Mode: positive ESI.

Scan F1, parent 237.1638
#1 107.0855	2 [C8H11+]
#2 109.1008	2 [C8H13+]
#3 131.0856	47 [C10H11+]
#4 149.1324	2 [C11H17+]
#5 203.0851	6
#6 219.2108	5
#7 222.1404	4
#8 237.1637	100 [C18H21+ precursor]
What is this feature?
Tentative composition C18H21+. The spectrum may be mixed. RT 5.0 min. CE 21.

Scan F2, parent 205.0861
#1 57.0698	19 [C4H9+]
#2 84.9597	17
#3 129.8306	14
#4 149.0233	100 [C8H5O3+]
Identity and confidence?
The ion is C12H13O3+. RT 5.1 min. CE 21.
Candidates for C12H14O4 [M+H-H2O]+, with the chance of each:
Diethyl phthalate, CCOC(=O)c1ccccc1C(=O)OCC (0.30)
Monobutyl phthalate, CCCCOC(=O)c1ccccc1C(=O)O (0.05)
none of these (0.65)

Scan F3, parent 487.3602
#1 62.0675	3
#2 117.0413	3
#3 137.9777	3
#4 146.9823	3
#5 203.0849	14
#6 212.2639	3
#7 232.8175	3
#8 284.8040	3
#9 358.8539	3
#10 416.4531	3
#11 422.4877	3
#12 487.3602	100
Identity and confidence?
Tentative composition C25H52NaO7+. Another ion of the same compound would help confirm this. RT 5.2 min. CE 21.

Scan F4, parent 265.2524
#1 69.0698	4 [C5H9+]
#2 111.0805	4 [C7H11O+]
#3 135.1168	4 [C10H15+]
#4 159.9176	5
#5 207.7965	4
#6 213.0276	4
#7 247.2421	15 [C18H31+]
#8 265.2524	100 [C18H33O+ precursor]
Annotation?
The ion is C18H33O+. RT 5.2 min. CE 21.

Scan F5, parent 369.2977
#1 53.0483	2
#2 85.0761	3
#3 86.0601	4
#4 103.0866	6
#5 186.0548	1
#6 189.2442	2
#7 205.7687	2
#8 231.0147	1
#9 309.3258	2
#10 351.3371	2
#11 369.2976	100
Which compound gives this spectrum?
Unknown. RT 5.4 min. CE 21.

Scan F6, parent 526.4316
#1 63.9386	16
#2 71.0100	18
#3 89.0597	38
#4 102.1277	27
#5 113.0020	17
#6 114.9185	17
#7 133.0859	39
#8 295.2837	18
#9 327.2017	38 [C14H31O8+]
#10 341.3055	26
#11 518.8885	19
#12 526.4300	100 [C27H60NO8+ precursor]
Best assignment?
Tentative composition C27H60NO8+. The call may need more than this one scan. RT 5.6 min. CE 21.

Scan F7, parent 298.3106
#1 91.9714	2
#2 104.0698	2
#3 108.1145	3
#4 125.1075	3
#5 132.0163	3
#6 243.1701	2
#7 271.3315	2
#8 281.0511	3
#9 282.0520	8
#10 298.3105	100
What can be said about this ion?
Tentative composition C19H40NO+. RT 5.9 min. CE 21.

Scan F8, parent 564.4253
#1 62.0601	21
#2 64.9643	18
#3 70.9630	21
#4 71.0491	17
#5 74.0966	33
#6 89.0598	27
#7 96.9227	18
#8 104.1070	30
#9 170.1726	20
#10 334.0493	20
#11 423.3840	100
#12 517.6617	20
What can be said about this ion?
Tentative formulas, best first: C33H58NO6+ (score 0.46, explains 57%). RT 6.0 min. CE 21.

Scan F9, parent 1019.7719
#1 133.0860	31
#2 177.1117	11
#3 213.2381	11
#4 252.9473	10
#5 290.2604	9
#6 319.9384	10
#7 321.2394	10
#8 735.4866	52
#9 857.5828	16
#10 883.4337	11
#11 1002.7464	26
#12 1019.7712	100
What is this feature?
Mass differences fit NH3 to 1002.7464. RT 6.0 min. CE 21.

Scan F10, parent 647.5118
#1 184.0733	100 [C5H15NO4P+]
#2 647.5114	50 [C35H72N2O6P+ precursor]
Which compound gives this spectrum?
Ion C35H72N2O6P+, likely [M+H]+ of C35H71N2O6P; structure open. RT 6.0 min. CE 21.

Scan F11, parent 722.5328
#1 184.0734	100 [C5H15NO4P+]
#2 722.5331	88 [C38H77NO9P+ precursor]
Best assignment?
Tentative composition C38H77NO9P+. RT 6.0 min. CE 21.

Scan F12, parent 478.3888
#1 71.0855	5 [C5H11+]
#2 88.1121	100 [C5H14N+]
#3 478.3892	11 [C29H52NO4+ precursor]
Identity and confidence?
Tentative composition C29H52NO4+. RT 6.0 min. CE 21.

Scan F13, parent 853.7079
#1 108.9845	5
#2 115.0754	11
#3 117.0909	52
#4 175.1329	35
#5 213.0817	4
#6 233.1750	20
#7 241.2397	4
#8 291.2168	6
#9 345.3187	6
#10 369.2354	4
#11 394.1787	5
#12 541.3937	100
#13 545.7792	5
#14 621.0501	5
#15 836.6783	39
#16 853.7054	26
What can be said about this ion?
Not annotated. RT 6.0 min. CE 21.

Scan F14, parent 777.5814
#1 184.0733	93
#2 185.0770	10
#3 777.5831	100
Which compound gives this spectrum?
Tentatively the lipid PC O-34:2;O2 (C42H82NO9P, [M+H]+). What was isolated is the M+1 isotope of that ion. RT 6.1 min. CE 21.

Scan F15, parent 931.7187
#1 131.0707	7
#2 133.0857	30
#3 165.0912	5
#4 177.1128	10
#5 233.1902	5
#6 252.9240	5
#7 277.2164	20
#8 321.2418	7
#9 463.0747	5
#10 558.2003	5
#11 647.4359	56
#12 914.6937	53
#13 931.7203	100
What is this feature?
Mass differences fit NH3 to 914.6937. RT 6.1 min. CE 21.

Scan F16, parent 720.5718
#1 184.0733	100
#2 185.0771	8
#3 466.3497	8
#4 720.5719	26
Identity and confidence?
Likely the lipid SM 34:1;O3 (C39H79N2O7P, [M+H]+). What was isolated is the M+1 isotope of that ion. RT 6.2 min. CE 21.

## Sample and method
Source: Homo sapiens; human cytomegalovirus
MS platform: Thermo Orbitrap Exploris 240
Study design: Human foreskin fibroblasts infected with HCMV were treated with the viral DNA synthesis inhibitor phosphonoacetic acid or water vehicle. The study tests whether late viral gene expression is required for the increase in phosphatidylcholine lipids seen in infection.
Dose: 100 ug/mL
Treatment: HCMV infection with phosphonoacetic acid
Method: positive mode, reversed phase C18
Material: cultured primary fibroblast cells
Strain: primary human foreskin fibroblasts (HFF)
Time: 72 hours post infection
Data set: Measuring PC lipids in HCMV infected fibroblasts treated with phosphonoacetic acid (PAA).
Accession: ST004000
